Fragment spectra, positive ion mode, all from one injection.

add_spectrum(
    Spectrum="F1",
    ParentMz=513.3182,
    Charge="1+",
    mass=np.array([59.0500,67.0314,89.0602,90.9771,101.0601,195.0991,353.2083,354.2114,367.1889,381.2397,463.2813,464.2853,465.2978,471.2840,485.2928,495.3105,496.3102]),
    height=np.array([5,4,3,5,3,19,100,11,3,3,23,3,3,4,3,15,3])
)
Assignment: Ion C29H46NaO6+, likely [M+Na]+ of C29H46O6; structure open. Confidence 0.87. Retention time: 50.1 min.
Fragment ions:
  m/z 495.3105 C29H44NaO5+ (H2O lost)
  m/z 353.2083 C21H30NaO3+ (C8H16O3 lost)
  m/z 195.0991 C9H16NaO3+
  m/z 59.0500 C3H7O+

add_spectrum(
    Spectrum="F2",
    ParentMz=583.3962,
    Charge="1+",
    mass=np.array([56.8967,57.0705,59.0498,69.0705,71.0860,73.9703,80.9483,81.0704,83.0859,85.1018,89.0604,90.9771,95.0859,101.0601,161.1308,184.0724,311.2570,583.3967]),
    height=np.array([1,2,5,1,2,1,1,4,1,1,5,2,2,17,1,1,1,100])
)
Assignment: Candidate ion formulas, none certain: C34H56NaO6+, score 0.16. By mass alone: 101.0601 C5H9O2+, 95.0859 C7H11+, 89.0604 C4H9O2+, 85.1018 C6H13+, 83.0859 C6H11+, 81.0704 C6H9+, 71.0860 C5H11+, 69.0705 C5H9+, 59.0498 C3H7O+, 57.0705 C4H9+. Often a marker: 89.0604 (polyethylene glycol unit); isomers are possible. Retention time: 50.1 min.

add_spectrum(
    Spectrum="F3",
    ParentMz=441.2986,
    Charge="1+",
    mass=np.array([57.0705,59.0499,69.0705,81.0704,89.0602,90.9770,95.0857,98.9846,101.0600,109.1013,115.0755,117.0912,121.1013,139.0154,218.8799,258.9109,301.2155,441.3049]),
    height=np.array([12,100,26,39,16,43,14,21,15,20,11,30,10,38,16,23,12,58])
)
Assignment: By mass alone: 121.1013 C9H13+, 117.0912 C6H13O2+, 115.0755 C6H11O2+, 109.1013 C8H13+, 101.0600 C5H9O2+, 95.0857 C7H11+, 89.0602 C4H9O2+, 81.0704 C6H9+, 69.0705 C5H9+, 59.0499 C3H7O+, 57.0705 C4H9+. Often a marker: 89.0602 (polyethylene glycol unit); isomers are possible. Retention time: 50.1 min.

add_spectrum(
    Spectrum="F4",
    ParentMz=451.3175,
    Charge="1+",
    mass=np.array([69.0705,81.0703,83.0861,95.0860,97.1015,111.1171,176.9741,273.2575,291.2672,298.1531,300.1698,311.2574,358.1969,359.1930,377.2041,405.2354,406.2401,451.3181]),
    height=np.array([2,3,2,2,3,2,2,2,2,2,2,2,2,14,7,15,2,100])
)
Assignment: Composition C28H44NaO3+; not identified further. Another ion of the same compound would help confirm this. Retention time: 50.1 min.

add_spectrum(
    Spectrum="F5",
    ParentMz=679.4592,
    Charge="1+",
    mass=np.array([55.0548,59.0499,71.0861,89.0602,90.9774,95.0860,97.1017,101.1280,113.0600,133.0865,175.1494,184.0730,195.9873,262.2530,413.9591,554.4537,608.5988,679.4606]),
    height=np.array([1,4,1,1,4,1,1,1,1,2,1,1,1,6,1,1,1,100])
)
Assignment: Tentative composition C33H68NaO12+. Likely class: Organooxygen compounds. Another ion of the same compound would help confirm this. Confidence 0.89. Retention time: 50.2 min.
Fragment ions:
  m/z 679.4606 precursor
  m/z 184.0730 C9H12O4+•
  m/z 175.1494 C13H19+
  m/z 133.0865 C6H13O3+
  m/z 113.0600 C6H9O2+
  m/z 97.1017 C7H13+
  m/z 95.0860 C7H11+
  m/z 89.0602 C4H9O2+
  m/z 71.0861 C5H11+
  m/z 59.0499 C3H7O+
  m/z 55.0548 C4H7+

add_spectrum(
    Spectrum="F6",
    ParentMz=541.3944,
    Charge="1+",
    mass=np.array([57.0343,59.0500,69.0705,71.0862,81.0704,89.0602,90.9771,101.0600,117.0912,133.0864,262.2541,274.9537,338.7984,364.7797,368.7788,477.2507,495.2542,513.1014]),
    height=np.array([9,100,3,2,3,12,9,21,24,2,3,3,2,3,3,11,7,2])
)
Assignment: [M+H]+ of C27H56O10; best candidate, uncertain: PPG (9), CC(O)COC(C)COC(C)COC(C)COC(C)COC(C)COC(C)COC(C)COC(C)CO. Likely class: Organooxygen compounds. Confidence 0.61. Retention time: 50.2 min.
Possible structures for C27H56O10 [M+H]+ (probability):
  PPG (9), CC(O)COC(C)COC(C)COC(C)COC(C)COC(C)COC(C)COC(C)COC(C)CO: 0.61
  none of these: 0.39
Fragment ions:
  m/z 117.0912 C6H13O2+
  m/z 101.0600 C5H9O2+
  m/z 89.0602 C4H9O2+
  m/z 59.0500 C3H7O+
  m/z 57.0343 C3H5O+

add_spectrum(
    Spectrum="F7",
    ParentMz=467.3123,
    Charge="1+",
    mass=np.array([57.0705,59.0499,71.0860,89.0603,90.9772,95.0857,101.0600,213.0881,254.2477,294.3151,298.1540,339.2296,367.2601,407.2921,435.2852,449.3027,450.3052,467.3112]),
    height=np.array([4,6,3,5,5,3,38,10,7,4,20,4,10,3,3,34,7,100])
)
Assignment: Candidate ion formulas, none certain: C25H43N2O6+, score 0.59. Top candidate: [M+H]+ of C25H42N2O6. If C25H43N2O6+: fragments: 449.3027 C25H41N2O5+, 435.2852 C24H39N2O5+, 407.2921 C23H39N2O4+, 367.2601 C20H35N2O4+, 339.2296 C18H31N2O4+, 294.3151 C20H40N+, 254.2477 C16H32NO+, 213.0881 C9H13N2O4+, 101.0600 C5H9O2+, 95.0857 C7H11+, 71.0860 C5H11+, 59.0499 C3H7O+, 57.0705 C4H9+. Neutral losses: H2O to 449.3027. Retention time: 50.2 min.

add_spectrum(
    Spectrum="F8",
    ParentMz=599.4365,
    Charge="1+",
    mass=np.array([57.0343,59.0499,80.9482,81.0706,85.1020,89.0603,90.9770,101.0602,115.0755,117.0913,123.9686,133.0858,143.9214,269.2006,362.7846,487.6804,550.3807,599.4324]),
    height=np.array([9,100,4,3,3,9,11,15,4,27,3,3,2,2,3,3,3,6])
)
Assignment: [M+H]+ of C30H62O11; a weak lead is CC(O)COC(C)COC(C)COC(C)COC(C)COCC(C)OCC(C)OCC(C)OCC(C)OCC(C)O or something close to it. Likely class: Organooxygen compounds. Confidence 0.52. Retention time: 50.3 min.
Possible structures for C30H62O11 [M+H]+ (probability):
  PPG (10), CC(O)COC(C)COC(C)COC(C)COC(C)COC(C)COC(C)COC(C)COC(C)COC(C)CO: 0.30
  CC(O)COC(C)COC(C)COC(C)COC(C)COCC(C)OCC(C)OCC(C)OCC(C)OCC(C)O: 0.13
  none of these: 0.57
Fragment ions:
  m/z 599.4324 precursor
  m/z 117.0913 C6H13O2+
  m/z 101.0602 C5H9O2+
  m/z 89.0603 C4H9O2+
  m/z 59.0499 C3H7O+
  m/z 57.0343 C3H5O+

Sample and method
Organism: Bathymodiolus azoricus
MS platform: Q Exactive
Study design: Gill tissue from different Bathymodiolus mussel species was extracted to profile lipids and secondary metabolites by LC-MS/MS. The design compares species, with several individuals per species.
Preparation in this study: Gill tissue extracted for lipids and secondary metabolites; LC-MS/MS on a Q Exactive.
Material: gill tissue
Data set: Bathymodiolus comp
Tags: metabolomics
Accession: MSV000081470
